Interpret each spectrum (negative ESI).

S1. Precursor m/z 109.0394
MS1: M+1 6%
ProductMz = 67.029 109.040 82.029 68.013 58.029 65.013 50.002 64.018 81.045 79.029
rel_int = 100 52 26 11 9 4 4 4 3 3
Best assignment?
Neutral losses: HCN to 82.029, C2H2O to 67.029. By mass alone: 82.029 C4H4NO-, 68.013 C3H2NO-, 67.029 C3H3N2-. Observed at 13.0 min. Energy setting: 35.

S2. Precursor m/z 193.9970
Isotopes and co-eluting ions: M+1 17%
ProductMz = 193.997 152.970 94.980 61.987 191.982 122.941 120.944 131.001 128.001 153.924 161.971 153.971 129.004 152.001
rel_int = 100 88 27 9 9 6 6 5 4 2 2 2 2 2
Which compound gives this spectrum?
Likely inorganic or metal-containing ion. Observed at 12.2 min. Energy setting: 35.

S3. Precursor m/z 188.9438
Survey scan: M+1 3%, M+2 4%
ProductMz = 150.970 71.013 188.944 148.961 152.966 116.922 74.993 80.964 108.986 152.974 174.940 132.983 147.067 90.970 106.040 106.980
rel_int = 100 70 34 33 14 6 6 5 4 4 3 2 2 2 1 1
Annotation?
Likely inorganic or metal-containing ion. Observed at 14.3 min. Energy setting: 35.

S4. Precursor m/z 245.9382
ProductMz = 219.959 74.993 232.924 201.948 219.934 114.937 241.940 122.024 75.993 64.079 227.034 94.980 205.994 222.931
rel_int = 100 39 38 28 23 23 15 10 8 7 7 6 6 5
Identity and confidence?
Likely inorganic or metal-containing ion. Observed at 13.0 min. Energy setting: 35.

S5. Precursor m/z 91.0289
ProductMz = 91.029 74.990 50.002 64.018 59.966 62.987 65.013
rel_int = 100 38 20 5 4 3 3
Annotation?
By mass alone: 64.018 C4H2N-. The spectrum may be mixed. Observed at 14.2 min. Energy setting: 35.

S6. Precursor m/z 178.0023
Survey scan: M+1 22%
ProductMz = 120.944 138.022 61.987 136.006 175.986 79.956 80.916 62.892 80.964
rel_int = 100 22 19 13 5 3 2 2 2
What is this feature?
Likely inorganic or metal-containing ion. Observed at 12.5 min. Energy setting: 35.

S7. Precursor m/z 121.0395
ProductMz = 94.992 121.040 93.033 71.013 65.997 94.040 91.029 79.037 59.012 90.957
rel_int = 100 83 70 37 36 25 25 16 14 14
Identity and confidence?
Likely formula C6H6N2O ([M-H]-, ion C6H5N2O-). The spectrum may be mixed. Observed at 12.1 min. Energy setting: 35.

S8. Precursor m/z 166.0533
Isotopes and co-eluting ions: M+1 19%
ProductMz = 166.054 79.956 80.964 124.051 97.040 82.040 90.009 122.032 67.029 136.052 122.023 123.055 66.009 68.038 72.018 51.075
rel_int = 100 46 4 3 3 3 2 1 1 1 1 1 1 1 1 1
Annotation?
Unassigned. Observed at 13.6 min. Energy setting: 35.

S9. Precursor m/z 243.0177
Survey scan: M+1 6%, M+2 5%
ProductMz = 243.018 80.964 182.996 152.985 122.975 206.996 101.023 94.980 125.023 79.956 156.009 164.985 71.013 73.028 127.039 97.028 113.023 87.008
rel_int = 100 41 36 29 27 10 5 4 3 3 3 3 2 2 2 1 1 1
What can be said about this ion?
Neutral losses: C6H10O5 to 80.964. By mass alone: 125.023 C6H5O3-, 101.023 C4H5O3-, 71.013 C3H3O2-. Observed at 13.5 min. Energy setting: 35.

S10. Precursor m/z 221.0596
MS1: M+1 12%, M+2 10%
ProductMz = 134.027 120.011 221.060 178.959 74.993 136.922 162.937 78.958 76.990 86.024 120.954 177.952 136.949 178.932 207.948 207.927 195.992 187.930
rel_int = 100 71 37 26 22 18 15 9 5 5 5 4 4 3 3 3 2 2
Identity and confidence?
Candidate ion formulas, none certain: C7H13N2O4S-, score 0.21. Observed at 13.6 min. Energy setting: 35.

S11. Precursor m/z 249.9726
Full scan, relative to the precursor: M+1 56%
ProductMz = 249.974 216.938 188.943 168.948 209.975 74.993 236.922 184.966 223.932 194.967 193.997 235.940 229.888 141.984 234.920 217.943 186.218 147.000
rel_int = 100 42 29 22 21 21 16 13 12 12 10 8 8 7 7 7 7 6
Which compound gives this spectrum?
Likely inorganic or metal-containing ion. Observed at 12.3 min. Energy setting: 35.

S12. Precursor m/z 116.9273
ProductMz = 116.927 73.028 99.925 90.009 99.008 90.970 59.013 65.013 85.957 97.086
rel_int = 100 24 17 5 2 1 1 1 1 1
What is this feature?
No confident match or formula. The spectrum may be mixed. Observed at 12.9 min. Energy setting: 35.

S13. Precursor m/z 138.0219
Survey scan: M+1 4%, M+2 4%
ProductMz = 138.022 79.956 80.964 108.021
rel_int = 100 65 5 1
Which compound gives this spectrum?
Likely inorganic or metal-containing ion. Observed at 12.5 min. Energy setting: 35.

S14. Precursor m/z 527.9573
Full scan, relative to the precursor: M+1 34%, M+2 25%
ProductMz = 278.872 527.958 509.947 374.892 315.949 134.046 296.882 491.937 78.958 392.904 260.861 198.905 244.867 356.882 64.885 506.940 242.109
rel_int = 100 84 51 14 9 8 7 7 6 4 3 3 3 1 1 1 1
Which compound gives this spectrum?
Likely inorganic or metal-containing ion. Observed at 14.2 min. Energy setting: 35.

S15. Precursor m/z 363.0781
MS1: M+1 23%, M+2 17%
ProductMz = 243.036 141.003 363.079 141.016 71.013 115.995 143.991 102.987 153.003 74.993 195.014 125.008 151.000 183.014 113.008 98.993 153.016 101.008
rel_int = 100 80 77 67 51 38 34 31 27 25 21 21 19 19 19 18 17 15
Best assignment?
Neutral losses: C6H12O6 to 183.014. By mass alone: 71.013 C3H3O2-. Observed at 12.9 min. Energy setting: 35.

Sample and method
Mass spectrometer: Q Exactive
Preparation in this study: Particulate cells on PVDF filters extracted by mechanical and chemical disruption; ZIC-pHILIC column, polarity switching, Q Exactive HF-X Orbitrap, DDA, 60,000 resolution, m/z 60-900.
Run type: standard
Method: HILIC negative mode DDA
Material: standard mix of compounds in water
Sample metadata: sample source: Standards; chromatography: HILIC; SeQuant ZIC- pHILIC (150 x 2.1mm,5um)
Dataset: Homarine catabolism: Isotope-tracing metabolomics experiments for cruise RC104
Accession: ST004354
